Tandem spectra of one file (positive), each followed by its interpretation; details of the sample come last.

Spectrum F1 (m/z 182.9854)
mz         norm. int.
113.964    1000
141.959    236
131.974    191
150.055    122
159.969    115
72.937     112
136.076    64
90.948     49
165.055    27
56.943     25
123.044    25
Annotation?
Likely inorganic or metal-containing ion. Confidence 0.80. Retention 0.4 min.

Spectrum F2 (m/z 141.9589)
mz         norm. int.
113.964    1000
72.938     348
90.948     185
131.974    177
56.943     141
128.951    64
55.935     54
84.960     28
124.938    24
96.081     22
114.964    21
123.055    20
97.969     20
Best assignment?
Likely inorganic or metal-containing ion. Confidence 0.80. Retention 0.3 min.

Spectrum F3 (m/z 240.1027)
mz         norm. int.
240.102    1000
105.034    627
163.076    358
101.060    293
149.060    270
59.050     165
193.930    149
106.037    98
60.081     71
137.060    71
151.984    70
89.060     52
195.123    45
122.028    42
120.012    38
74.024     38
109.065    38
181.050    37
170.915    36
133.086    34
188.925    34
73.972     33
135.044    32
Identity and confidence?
Tentative composition C15H14NO2+. This scan alone may not settle the call. Confidence 0.70. Retention 0.5 min.
Annotated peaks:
59.050 = C3H7O+
74.024 = C2H4NO2+
101.060 = C5H9O2+
105.034 = C7H5O+
109.065 = C7H9O+
135.044 = C8H7O2+
137.060 = C8H9O2+
149.060 = C9H9O2+ (loss of C6H5N)
163.076 = C10H11O2+ (loss of C5H3N)
240.102 = precursor

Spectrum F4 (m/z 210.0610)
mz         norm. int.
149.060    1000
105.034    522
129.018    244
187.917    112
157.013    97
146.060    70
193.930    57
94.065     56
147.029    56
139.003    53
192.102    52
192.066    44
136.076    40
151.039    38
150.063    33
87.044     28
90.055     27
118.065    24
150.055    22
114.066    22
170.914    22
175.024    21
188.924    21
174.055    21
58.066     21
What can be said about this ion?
Tentatively Citric acid, O=C(O)CC(O)(CC(=O)O)C(=O)O (C6H8O7, [M+NH4]+). Much of the strong signal is not assigned to this ion. Retention 0.4 min.

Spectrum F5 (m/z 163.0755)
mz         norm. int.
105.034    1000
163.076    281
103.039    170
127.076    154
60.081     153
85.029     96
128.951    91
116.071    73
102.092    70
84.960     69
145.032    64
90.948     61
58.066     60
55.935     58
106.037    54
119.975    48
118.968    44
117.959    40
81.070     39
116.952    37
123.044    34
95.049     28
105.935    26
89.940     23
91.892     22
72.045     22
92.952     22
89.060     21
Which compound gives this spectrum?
Likely Benzoylacetone, CC(=O)CC(=O)c1ccccc1 (C10H10O2, [M+H]+). Confidence 0.74. Retention 0.4 min.
Annotated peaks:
85.029 = C4H5O2+ (*C(=O)CC(C)=O)
105.034 = C7H5O+ benzoyl
163.076 = precursor
Possible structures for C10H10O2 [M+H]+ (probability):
Benzoylacetone, CC(=O)CC(=O)c1ccccc1, p=0.74
none of these, p=0.26

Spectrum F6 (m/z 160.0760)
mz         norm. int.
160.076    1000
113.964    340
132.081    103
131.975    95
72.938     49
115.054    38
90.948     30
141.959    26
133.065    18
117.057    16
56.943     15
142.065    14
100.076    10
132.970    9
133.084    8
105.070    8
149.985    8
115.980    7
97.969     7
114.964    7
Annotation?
Ion formula C10H10NO+; adduct and structure open. Retention 0.5 min.

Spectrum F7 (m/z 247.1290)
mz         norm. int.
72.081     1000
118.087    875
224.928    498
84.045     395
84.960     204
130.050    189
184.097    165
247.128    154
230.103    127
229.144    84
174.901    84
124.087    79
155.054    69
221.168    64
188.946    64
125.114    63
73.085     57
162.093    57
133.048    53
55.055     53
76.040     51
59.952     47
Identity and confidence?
Tentatively gamma-glutamylvaline, CC(C)C(NC(=O)CCC(N)C(=O)O)C(=O)O (C10H18N2O5, [M+H]+). Likely class: Carboxylic acids and derivatives. Confidence 0.67. Retention 0.5 min.
Annotated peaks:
55.055 = C4H7+
72.081 = C4H10N+
76.040 = C2H6NO2+
84.045 = C4H6NO+
118.087 = C5H12NO2+
130.050 = C5H8NO3+
184.097 = C9H14NO3+ (loss of CH5NO2)
230.103 = C10H16NO5+ (loss of NH3)
247.128 = precursor
Possible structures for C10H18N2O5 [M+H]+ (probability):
gamma-glutamylvaline, CC(C)C(NC(=O)CCC(N)C(=O)O)C(=O)O, p=0.67
2-amino-5-[[(1S)-1-carboxybutyl]amino]-5-oxopentanoic acid, CCCC(NC(=O)CCC(N)C(=O)O)C(=O)O, p=0.04
none of these, p=0.29

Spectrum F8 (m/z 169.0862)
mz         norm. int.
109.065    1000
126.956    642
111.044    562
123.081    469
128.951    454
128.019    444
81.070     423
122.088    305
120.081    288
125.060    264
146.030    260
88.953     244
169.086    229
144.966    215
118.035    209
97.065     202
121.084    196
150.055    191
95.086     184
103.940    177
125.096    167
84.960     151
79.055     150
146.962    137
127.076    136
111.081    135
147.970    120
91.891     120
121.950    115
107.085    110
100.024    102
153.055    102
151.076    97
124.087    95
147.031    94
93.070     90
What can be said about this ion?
Losses from the precursor: CO2 to 125.096, CH2O2 to 123.081, C2H4O2 to 109.065, C2H2O3 to 95.086. Small ions: 153.055 C8H9O3+, 127.076 C7H11O2+, 125.096 C8H13O+, 125.060 C7H9O2+, 124.087 C6H10N3+, 123.081 C8H11O+, 120.081 C8H10N+, 111.081 C7H11O+, 111.044 C6H7O2+, 109.065 C7H9O+, 107.085 C8H11+, 97.065 C6H9O+, 95.086 C7H11+, 93.070 C7H9+, 81.070 C6H9+, 79.055 C6H7+. Often a marker: 120.081 (phenylalanine immonium); isomers are possible. No formula scored well. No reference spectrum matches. Retention 0.4 min.

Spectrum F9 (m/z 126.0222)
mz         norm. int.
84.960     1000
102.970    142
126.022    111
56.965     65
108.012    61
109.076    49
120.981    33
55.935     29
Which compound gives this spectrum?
Ion formula C2H8NO3S+; adduct and structure open. Much of the strong signal is not assigned to this ion. Retention 0.3 min.

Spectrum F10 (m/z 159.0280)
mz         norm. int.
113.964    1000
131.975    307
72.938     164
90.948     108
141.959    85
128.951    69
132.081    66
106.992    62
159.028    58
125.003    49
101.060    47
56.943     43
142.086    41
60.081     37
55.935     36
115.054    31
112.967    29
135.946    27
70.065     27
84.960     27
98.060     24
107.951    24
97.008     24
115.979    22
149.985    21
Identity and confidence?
Likely inorganic or metal-containing ion. Confidence 0.80. Retention 0.3 min.

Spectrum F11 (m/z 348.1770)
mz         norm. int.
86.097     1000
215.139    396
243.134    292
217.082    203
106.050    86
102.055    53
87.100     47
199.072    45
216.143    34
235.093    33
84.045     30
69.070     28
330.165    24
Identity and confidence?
Tentatively Ile-Glu-Ser, CCC(C)C(N)C(=O)NC(CCC(=O)O)C(=O)NC(CO)C(=O)O or a related isomer (C14H25N3O7, [M+H]+). Likely class: Polypeptides. Confidence 0.58. Retention 0.4 min.
Annotated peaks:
86.097 = C5H12N+
102.055 = C4H8NO2+
106.050 = C3H8NO3+
199.072 = C8H11N2O4+
215.139 = C10H19N2O3+
217.082 = C8H13N2O5+
243.134 = C11H19N2O4+
Possible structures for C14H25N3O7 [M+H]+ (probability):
Ile-Glu-Ser, CCC(C)C(N)C(=O)NC(CCC(=O)O)C(=O)NC(CO)C(=O)O, p=0.58
Leu-Glu-Ser, CC(C)CC(N)C(=O)NC(CCC(=O)O)C(=O)NC(CO)C(=O)O, p=0.05
none of these, p=0.37

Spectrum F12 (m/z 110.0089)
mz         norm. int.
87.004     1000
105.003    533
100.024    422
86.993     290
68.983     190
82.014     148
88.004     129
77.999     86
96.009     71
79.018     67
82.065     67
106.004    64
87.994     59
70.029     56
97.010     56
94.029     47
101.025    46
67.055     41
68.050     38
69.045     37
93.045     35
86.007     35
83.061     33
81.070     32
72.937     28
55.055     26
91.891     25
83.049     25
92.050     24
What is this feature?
Likely magnesium adduct ion: MgC3H4NO2+. Confidence 0.96. Retention 0.4 min.

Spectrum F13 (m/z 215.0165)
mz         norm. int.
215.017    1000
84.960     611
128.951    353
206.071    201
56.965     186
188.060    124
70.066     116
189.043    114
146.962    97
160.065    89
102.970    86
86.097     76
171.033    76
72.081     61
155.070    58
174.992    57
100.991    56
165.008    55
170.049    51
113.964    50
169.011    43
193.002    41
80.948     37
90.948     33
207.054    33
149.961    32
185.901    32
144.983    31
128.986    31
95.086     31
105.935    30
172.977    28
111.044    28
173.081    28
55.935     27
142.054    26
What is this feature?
No formula scored well. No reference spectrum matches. Retention 0.3 min.

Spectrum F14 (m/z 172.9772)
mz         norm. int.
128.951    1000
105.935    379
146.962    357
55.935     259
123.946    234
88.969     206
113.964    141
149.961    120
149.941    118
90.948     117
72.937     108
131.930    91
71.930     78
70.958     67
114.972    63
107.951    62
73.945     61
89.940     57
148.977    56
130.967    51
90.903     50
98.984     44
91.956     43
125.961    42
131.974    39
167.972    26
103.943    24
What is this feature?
Likely inorganic or metal-containing ion. Confidence 0.80. Retention 0.4 min.

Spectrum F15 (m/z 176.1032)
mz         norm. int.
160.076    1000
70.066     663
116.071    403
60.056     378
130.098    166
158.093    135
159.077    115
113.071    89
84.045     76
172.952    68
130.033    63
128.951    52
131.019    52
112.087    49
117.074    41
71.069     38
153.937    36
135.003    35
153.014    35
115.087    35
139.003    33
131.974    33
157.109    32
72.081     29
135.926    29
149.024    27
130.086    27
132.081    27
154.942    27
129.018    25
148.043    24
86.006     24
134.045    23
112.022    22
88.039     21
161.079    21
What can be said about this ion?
Tentatively Citrulline, NC(=O)NCCCC(N)C(=O)O (C6H13N3O3, [M+H]+). Confidence 0.57. Retention 0.3 min.
Annotated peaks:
70.066 = C4H8N+
84.045 = C4H6NO+ (loss of C2H8N2O2)
112.087 = C5H10N3+ (loss of CH2O2 + H2O)
113.071 = C5H9N2O+ (loss of CH5NO2)
116.071 = C5H10NO2+ (loss of CH4N2O)
130.098 = C5H12N3O+ (loss of CH2O2)
158.093 = C6H12N3O2+ (loss of H2O)
159.077 = C6H11N2O3+ (loss of NH3)
Possible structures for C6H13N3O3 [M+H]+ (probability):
Citrulline, NC(=O)NCCCC(N)C(=O)O, p=0.57
none of these, p=0.43

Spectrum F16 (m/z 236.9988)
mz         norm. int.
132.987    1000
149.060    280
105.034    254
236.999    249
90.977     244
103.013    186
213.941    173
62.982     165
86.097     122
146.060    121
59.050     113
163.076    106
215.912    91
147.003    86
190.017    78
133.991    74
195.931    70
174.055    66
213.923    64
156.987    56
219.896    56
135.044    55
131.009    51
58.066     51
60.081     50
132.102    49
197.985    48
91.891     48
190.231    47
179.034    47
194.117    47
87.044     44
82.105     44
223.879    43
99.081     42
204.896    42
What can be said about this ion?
Likely inorganic or metal-containing ion. This scan alone may not settle the call. Confidence 0.78. Retention 0.4 min.

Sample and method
Sample origin: Mus musculus
Mass spectrometer: Q Exactive
Study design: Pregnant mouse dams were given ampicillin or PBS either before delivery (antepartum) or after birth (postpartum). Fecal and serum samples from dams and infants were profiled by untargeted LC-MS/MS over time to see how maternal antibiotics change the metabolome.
Method: C18 positive mode DDA Q Exactive
Material: serum
Data set: Maternal Infant Mouse Antibiotics
Tags: antibiotics, milk
